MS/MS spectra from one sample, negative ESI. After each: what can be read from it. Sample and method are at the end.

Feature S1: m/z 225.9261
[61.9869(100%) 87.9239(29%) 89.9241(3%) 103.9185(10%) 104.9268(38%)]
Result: Likely inorganic or metal-containing ion. tR 0.9 min. CE 60.

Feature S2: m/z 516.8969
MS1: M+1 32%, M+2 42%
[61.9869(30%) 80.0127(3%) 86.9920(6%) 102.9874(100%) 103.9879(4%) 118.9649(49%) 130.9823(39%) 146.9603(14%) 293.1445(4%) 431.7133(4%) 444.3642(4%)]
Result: Likely inorganic or metal-containing ion. tR 1.2 min. CE 60.

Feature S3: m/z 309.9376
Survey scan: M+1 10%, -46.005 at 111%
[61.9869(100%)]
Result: Likely inorganic or metal-containing ion. A better scan would help confirm this. tR 1.2 min. CE 60.

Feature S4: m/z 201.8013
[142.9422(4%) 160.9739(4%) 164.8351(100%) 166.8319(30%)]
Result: Likely inorganic or metal-containing ion. tR 1.5 min. CE 60.

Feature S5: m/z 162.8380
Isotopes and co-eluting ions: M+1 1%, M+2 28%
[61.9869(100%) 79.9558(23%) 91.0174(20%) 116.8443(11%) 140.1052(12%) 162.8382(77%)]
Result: Likely inorganic or metal-containing ion. tR 1.5 min. CE 60.

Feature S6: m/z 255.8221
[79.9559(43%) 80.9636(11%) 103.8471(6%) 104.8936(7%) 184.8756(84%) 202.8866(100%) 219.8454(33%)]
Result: Likely inorganic or metal-containing ion. tR 1.6 min. CE 60.

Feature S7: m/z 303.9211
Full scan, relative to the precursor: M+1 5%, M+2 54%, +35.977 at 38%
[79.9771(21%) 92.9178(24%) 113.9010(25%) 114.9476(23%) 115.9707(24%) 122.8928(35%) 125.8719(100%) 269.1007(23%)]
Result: Likely inorganic or metal-containing ion. tR 1.6 min. CE 60.

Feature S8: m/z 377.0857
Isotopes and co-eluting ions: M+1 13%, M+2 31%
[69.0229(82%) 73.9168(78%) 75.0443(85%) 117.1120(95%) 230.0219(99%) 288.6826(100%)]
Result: Best ion formula, uncertain: C12H22ClO11-. This ion alone may not settle the call. tR 1.7 min. CE 60.

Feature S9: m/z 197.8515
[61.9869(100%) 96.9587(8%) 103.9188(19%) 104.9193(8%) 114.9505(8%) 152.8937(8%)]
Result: Likely inorganic or metal-containing ion. The spectrum may be mixed. tR 1.9 min. CE 60.

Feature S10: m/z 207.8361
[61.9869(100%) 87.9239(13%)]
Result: Likely inorganic or metal-containing ion. The spectrum may be mixed. tR 2.1 min. CE 60.

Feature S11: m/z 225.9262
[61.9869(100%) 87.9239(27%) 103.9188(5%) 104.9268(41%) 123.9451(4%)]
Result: Likely inorganic or metal-containing ion. tR 2.1 min. CE 60.

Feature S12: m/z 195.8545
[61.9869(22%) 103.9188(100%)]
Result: Likely inorganic or metal-containing ion. The spectrum may be mixed. tR 2.1 min. CE 60.

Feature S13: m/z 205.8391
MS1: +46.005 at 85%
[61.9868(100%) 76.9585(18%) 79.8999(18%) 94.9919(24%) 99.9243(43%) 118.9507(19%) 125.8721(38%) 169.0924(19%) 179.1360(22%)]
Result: Likely inorganic or metal-containing ion. tR 2.1 min. CE 60.

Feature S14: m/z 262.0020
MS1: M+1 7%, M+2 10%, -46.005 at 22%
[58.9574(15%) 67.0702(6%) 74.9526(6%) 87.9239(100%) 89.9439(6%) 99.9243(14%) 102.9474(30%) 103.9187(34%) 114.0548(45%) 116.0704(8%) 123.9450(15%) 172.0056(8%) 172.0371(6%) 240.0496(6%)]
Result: Likely inorganic or metal-containing ion. tR 2.2 min. CE 60.

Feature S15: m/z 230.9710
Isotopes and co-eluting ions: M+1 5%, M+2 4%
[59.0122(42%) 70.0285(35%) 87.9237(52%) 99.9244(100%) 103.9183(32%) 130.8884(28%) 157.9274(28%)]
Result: Likely inorganic or metal-containing ion. tR 2.5 min. CE 60.

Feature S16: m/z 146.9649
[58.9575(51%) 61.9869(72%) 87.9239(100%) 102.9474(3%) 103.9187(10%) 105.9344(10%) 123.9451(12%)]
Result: Likely inorganic or metal-containing ion. The spectrum may be mixed. tR 2.6 min. CE 60.

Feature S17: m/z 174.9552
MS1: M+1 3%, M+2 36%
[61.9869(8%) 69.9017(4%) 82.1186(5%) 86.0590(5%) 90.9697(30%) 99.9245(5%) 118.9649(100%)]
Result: Likely inorganic or metal-containing ion. tR 2.7 min. CE 60.

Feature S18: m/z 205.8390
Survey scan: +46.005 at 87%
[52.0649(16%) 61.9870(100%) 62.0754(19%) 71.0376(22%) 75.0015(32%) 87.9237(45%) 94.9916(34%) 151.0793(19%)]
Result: Likely inorganic or metal-containing ion. tR 2.7 min. CE 60.

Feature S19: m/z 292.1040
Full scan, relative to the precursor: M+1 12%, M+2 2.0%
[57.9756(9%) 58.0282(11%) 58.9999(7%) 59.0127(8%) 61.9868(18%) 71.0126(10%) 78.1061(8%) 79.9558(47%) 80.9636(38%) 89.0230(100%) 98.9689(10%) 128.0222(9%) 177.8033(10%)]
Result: Best ion formula, uncertain: C11H18NO8-. Some main peaks are unassigned, so the spectrum may be mixed. tR 2.8 min. CE 60.

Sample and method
Species: Rattus norvegicus
Mass spectrometer: Thermo Q Exactive Orbitrap
This injection: material: feces; dose: 0.07875 g/kg body weight; time: 2 weeks; health: CCl4-induced liver fibrosis; treatment: Rhododendron molle extract
Title: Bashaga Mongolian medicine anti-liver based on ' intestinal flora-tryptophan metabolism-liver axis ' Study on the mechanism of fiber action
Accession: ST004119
